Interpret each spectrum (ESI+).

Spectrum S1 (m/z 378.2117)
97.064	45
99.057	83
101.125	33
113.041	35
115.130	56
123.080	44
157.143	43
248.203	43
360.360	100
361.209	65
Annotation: Best ion formula, uncertain: C17H32NO8+. A better scan would help confirm this. Elutes at 310 s.

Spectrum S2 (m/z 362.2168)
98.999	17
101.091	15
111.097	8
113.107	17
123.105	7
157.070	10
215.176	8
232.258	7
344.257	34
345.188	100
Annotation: Composition C17H32NO7+; not identified further. A better scan would help confirm this. Elutes at 311 s.

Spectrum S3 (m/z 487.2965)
263.047	1
319.109	18	C17H20O4P+
375.172	100	C21H28O4P+
431.235	15	C25H36O4P+
Annotation: Tentatively CC(C)(C)c1cc2c(c(C(C)(C)C)c1)OP(=O)(O)Oc1c(cc(C(C)(C)C)cc1C(C)(C)C)C2 (C29H43O4P, [M+H]+). Confidence 0.54. Elutes at 333 s.
Chance of each structure for C29H43O4P [M+H]+: CC(C)(C)c1cc2c(c(C(C)(C)C)c1)OP(=O)(O)Oc1c(cc(C(C)(C)C)cc1C(C)(C)C)C2 (54%); CC(C)(C)c1ccc2c(C(C)(C)C)c1Cc1c(C(C)(C)C)ccc(c1C(C)(C)C)OP(=O)(O)O2 (4%); COP1(=O)Oc2c(cc(C(C)(C)C)cc2C(C)(C)C)-c2cc(C(C)(C)C)cc(C(C)(C)C)c2O1 (4%); CC(C)(C)c1cc2c(c(C(C)(C)C)c1)Cc1c(cc(C(C)(C)C)cc1C(C)(C)C)OP(=O)(O)O2 (4%); none of these (34%)

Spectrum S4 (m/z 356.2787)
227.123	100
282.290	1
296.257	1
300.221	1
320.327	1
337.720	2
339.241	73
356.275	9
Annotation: Best ion formula, uncertain: C20H38NO4+. Much of the strong signal is not assigned to this ion. Elutes at 388 s.

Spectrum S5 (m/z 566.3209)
104.107	39	C5H14NO+
146.982	5	C2H5NaO4P+
361.274	1
383.255	2
507.248	100	C25H41NaO7P+
566.322	11	C28H50NNaO7P+ (precursor)
Annotation: Probably LPC 20:4, C28H50NO7P, as [M+Na]+. Confidence 0.89. Elutes at 404 s.

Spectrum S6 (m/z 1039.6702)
104.107	58	C5H14NO+
125.000	2
184.073	100	C5H15NO4P+
185.077	4
258.110	3
337.274	2
502.330	18
503.333	4
520.340	93
521.343	22
Annotation: Best ion formula, uncertain: C52H101N2O14P2+. Confidence 0.84. Elutes at 411 s.

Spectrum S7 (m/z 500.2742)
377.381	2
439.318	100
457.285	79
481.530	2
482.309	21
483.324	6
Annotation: Composition C23H44NNaO7P+; not identified further. A better scan would help confirm this. Much of the strong signal is not assigned to this ion. Elutes at 427 s.

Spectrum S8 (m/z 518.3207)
104.107	2
146.982	64	C2H5NaO4P+
313.274	41	C19H37O3+
314.278	1
335.256	3
459.248	100	C21H41NaO7P+
460.251	3
518.322	34	C24H50NNaO7P+ (precursor)
Annotation: Tentatively the lipid LPC 16:0 (C24H50NO7P, [M+Na]+). Confidence 0.64. Elutes at 434 s.

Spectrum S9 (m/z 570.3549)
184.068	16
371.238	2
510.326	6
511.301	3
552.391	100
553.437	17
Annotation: Composition C30H53NO7P+; not identified further. A better scan would help confirm this. Much of the strong signal is not assigned to this ion. Elutes at 441 s.

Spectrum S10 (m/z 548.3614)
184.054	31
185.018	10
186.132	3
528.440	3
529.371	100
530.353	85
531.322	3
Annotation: Best ion formula, uncertain: C28H53NO7P+. What was isolated is the M+2 isotope of that ion. Elutes at 442 s.

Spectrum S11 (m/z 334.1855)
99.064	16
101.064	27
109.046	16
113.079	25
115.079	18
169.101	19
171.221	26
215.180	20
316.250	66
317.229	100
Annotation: Composition C15H28NO7+; not identified further. A better scan would help confirm this. Elutes at 446 s.

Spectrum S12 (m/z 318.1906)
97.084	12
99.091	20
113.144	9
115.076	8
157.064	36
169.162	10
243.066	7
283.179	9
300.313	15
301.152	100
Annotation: Composition C15H28NO6+; not identified further. A better scan would help confirm this. Elutes at 449 s.

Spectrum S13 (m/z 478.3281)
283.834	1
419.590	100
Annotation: Composition C24H49NO6P+; not identified further. A better scan would help confirm this. Elutes at 452 s.

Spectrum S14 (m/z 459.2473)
95.085	1
146.982	34	C2H5NaO4P+
176.992	1
313.274	29	C19H37O3+
335.256	1
415.222	4	C19H37NaO6P+
459.248	100	C21H41NaO7P+ (precursor)
Annotation: [M+Na]+ of C21H41O7P; a weak lead is C=COP(=O)(O)OCC(O)COC(=O)CCCCCCCCCCCCCCC or something close to it. Confidence 0.51. Elutes at 456 s.
Chance of each structure for C21H41O7P [M+Na]+: C=COP(=O)(O)OCC(O)COC(=O)CCCCCCCCCCCCCCC (25%); CCCCCCCCCCCCCCCC(=O)OCC(O)COP1(=O)OCCO1 (in silico) (10%); none of these (65%)

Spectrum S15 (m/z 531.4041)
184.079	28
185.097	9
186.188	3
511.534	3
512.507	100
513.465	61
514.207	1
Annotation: Best ion formula, uncertain: C33H55O5+. A better scan would help confirm this. Much of the strong signal is not assigned to this ion. Elutes at 465 s.

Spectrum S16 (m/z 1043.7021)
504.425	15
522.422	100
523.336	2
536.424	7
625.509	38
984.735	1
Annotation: Best ion formula, uncertain: C52H105N2O14P2+. A better scan would help confirm this. Much of the strong signal is not assigned to this ion. Elutes at 468 s.

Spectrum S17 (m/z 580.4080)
97.064	54	C6H9O+
99.044	52	C5H7O2+
104.107	100	C5H14NO+
123.080	32	C8H11O+
184.073	100	C5H15NO4P+
393.089	48
394.364	21
427.723	20
522.356	56	C26H53NO7P+
570.590	20
Annotation: Best ion formula, uncertain: C28H59N3O7P+. A better scan would help confirm this. Confidence 0.72. Elutes at 470 s.

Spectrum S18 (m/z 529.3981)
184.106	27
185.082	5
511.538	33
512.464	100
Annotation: Best ion formula, uncertain: C32H53N2O4+. A better scan would help confirm this. Much of the strong signal is not assigned to this ion. Elutes at 472 s.

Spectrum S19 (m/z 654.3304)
109.995	4
337.023	5	C11H15O8P2+
373.017	4
393.086	7	C15H23O8P2+
441.926	4
469.095	9
525.176	28
526.165	4
581.243	100	C29H43O8P2+
637.304	39	C33H51O8P2+
Annotation: C33H54NO8P2+; most likely C33H50O8P2 as [M+NH4]+. No structure assigned. A better scan would help confirm this. Confidence 0.75. Elutes at 475 s.
Chance of each structure for C33H50O8P2 [M+NH4]+: CC(C)(C)c1ccc(OP2(=O)OCC3(CO2)COP(=O)(Oc2ccc(C(C)(C)C)cc2C(C)(C)C)OC3)c(C(C)(C)C)c1 (28%); none of these (72%)

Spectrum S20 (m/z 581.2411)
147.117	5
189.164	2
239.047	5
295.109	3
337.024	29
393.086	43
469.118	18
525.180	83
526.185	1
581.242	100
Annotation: Neutral losses: C4H8 to 525.180. By mass alone: 147.117 C11H15+. Ranked ion formulas (unconfirmed): C23H42NaO15+ (100% of fragment height). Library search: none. Elutes at 478 s.

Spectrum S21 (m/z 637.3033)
147.117	1
239.047	1
337.023	6	C11H15O8P2+
393.086	16	C15H23O8P2+
469.118	4	C21H27O8P2+
525.180	38	C25H35O8P2+
581.242	100	C29H43O8P2+
637.305	12	C33H51O8P2+ (precursor)
Annotation: Best ion formula, uncertain: C33H51O8P2+. Another ion of the same compound would help confirm this. Confidence 0.70. Elutes at 480 s.

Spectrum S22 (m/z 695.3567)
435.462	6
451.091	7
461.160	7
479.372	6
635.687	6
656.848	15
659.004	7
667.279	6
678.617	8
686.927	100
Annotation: Best ion formula, uncertain: C35H57N2O8P2+. Another ion of the same compound would help confirm this. Much of the strong signal is not assigned to this ion. Elutes at 485 s.

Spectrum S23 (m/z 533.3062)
95.085	45	C7H11+
97.064	49	C6H9O+
121.101	34	C9H13+
123.042	34	C5H8NaO2+
133.086	76
255.121	50	C11H20NaO5+
279.231	37	C18H31O2+
319.194	72
497.432	64
515.448	100
Annotation: Best ion formula, uncertain: C28H46NaO8+. A better scan would help confirm this. Confidence 0.74. Elutes at 534 s.

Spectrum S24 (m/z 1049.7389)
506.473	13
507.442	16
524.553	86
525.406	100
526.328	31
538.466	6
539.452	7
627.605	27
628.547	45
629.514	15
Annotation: Composition C52H109N2O14P2+; not identified further. What was isolated is the M+2 isotope of that ion. Elutes at 550 s.

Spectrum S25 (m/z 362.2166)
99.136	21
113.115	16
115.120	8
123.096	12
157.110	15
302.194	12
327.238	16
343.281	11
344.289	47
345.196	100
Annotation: Composition C17H32NO7+; not identified further. A better scan would help confirm this. Elutes at 562 s.

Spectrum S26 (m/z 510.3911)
104.107	100	C5H14NO+
125.000	4	C2H6O4P+
184.073	21	C5H15NO4P+
492.383	1
510.391	62	C26H57NO6P+ (precursor)
Annotation: Probably LPC O-18:0, C26H56NO6P, as [M+H]+. Confidence 0.75. Elutes at 606 s.

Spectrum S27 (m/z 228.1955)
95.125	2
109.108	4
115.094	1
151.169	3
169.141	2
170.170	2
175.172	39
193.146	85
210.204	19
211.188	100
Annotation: Composition C13H26NO2+; not identified further. A better scan would help confirm this. Much of the strong signal is not assigned to this ion. Elutes at 625 s.

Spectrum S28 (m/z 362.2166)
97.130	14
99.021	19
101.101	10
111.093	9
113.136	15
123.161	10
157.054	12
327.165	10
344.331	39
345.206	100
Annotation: Composition C17H32NO7+; not identified further. A better scan would help confirm this. Elutes at 704 s.

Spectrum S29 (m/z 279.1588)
123.105	3
149.038	24
167.033	100	C8H7O4+
191.207	3
205.165	3
219.185	4
221.192	4
233.179	5
243.187	8
261.195	39
Annotation: Best ion formula, uncertain: C16H23O4+. Confidence 0.89. Elutes at 706 s.
Chance of each structure for C16H22O4 [M+H]+: Dibutyl terephthalate, CCCCOC(=O)c1ccc(C(=O)OCCCC)cc1 (10%); Mono(2-ethylhexyl) terephthalate, CCCCC(CC)COC(=O)c1ccc(C(=O)O)cc1 (4%); none of these (86%)

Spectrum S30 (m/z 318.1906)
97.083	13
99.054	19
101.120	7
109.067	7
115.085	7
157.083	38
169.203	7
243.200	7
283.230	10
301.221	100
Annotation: Composition C15H28NO6+; not identified further. A better scan would help confirm this. Much of the strong signal is not assigned to this ion. Elutes at 719 s.

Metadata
Acquired on: LTQ Velos ETD
Run type: pooled QC
Method: LC-MS/MS lipidomics positive mode
Title: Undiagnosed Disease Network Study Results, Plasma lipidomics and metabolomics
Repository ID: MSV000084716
